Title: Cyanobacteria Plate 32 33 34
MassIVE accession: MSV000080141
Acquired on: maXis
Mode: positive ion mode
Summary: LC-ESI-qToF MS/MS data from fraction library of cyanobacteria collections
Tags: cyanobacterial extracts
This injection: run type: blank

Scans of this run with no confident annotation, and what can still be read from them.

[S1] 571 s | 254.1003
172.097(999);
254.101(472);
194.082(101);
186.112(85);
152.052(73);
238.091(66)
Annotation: Ion C10H17NNaO5+, likely [M+Na]+ of C10H17NO5; structure open. Class: Carboxylic acids and derivatives. (p = 0.89).
Ranked candidates for C10H17NO5 [M+Na]+: 2-[acetyl(2-acetyloxyethyl)amino]ethyl acetate, CC(=O)OCCN(CCOC(C)=O)C(C)=O, p=42%; (2-acetamido-3-acetyloxybutyl) acetate, CC(=O)NC(COC(C)=O)C(C)OC(C)=O, p=4%; CC(=O)OCC(COC(C)=O)N(C)C(C)=O (in silico), p=3%; other, p=51%
Peak assignments: 172.097 C8H14NO3+; 186.112 C9H16NO3+; 194.082 C10H12NO3+; 254.101 precursor

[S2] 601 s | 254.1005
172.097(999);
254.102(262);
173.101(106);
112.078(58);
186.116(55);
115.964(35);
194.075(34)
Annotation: Ion formula probably C12H16NO5+. Possibly formed in the source. (p = 0.62).
Peak assignments: 172.097 C8H14NO3+; 254.102 precursor

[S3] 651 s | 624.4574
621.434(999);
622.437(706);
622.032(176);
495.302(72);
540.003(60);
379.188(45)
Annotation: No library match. Candidate ion formulas, none certain: C46H58N+, score 0.09.

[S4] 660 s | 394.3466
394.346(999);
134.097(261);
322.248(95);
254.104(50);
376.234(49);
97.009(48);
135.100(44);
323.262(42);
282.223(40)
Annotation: [M+H]+ of C28H43N; best candidate, uncertain: DODPA, CC(C)(C)CC(C)(C)c1ccc(Nc2ccc(C(C)(C)CC(C)(C)C)cc2)cc1. This scan alone may not settle the call. (p = 0.64).
Ranked candidates for C28H43N [M+H]+: DODPA, CC(C)(C)CC(C)(C)c1ccc(Nc2ccc(C(C)(C)CC(C)(C)C)cc2)cc1, p=64%; other, p=36%
Peak assignments: 134.097 C9H12N+; 282.223 C20H28N+; 323.262 C23H33N+•; 394.346 precursor

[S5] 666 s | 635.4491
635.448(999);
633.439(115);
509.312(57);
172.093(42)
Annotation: Ion formula probably C35H64NaO8+. This scan alone may not settle the call.

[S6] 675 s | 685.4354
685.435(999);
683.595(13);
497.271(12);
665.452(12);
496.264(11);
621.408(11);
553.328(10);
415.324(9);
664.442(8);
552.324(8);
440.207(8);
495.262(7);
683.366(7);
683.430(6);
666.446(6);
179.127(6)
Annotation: Ion formula probably C42H63NaO4P+. Another ion of the same compound would help confirm this.

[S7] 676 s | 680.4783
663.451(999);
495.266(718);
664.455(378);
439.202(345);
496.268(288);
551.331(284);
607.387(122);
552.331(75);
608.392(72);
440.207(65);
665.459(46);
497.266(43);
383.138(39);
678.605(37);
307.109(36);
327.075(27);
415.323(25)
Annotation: [M+NH4]+ of C42H63O4P, probably Tris(2,4-di-tert-butylphenyl)phosphate, CC(C)(C)c1ccc(OP(=O)(Oc2ccc(C(C)(C)C)cc2C(C)(C)C)Oc2ccc(C(C)(C)C)cc2C(C)(C)C)c(C(C)(C)C)c1. Class: Organic phosphoric acids and derivatives. (p = 0.78).
Ranked candidates for C42H63O4P [M+NH4]+: Tris(2,4-di-tert-butylphenyl)phosphate, CC(C)(C)c1ccc(OP(=O)(Oc2ccc(C(C)(C)C)cc2C(C)(C)C)Oc2ccc(C(C)(C)C)cc2C(C)(C)C)c(C(C)(C)C)c1, p=78%; other, p=22%
Peak assignments: 439.202 C26H32O4P+; 495.266 C30H40O4P+; 551.331 C34H48O4P+; 607.387 C38H56O4P+; 663.451 C42H64O4P+

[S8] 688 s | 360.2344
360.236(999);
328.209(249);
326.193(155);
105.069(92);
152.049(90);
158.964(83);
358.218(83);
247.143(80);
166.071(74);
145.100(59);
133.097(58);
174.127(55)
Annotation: Tentatively Curacin D, C=CCC(CCC=CC=CCCC=CC1CSC(C2CC2C)=N1)OC or a related isomer (C22H33NOS, [M+H]+). (p = 0.65).
Ranked candidates for C22H33NOS [M+H]+: Curacin D, C=CCC(CCC=CC=CCCC=CC1CSC(C2CC2C)=N1)OC, p=65%; other, p=35%
Peak assignments: 105.069 C8H9+; 152.049 C11H6N+; 174.127 C12H16N+; 326.193 C21H28NS+; 328.209 C21H30NS+; 360.236 precursor

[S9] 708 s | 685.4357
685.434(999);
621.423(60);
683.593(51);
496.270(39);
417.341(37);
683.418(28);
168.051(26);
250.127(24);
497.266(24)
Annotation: Ion formula probably C42H63NaO4P+. Another ion of the same compound would help confirm this.

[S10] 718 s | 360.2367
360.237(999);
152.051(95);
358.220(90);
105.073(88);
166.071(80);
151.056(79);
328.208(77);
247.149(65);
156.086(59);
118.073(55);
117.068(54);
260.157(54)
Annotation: Ion formula probably C22H34NOS+. This scan alone may not settle the call.

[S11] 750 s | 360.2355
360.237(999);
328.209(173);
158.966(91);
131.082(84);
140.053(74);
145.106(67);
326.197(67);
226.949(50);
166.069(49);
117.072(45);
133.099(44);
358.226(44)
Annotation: Ion C22H34NOS+, likely [M+H]+ of C22H33NOS; structure open.
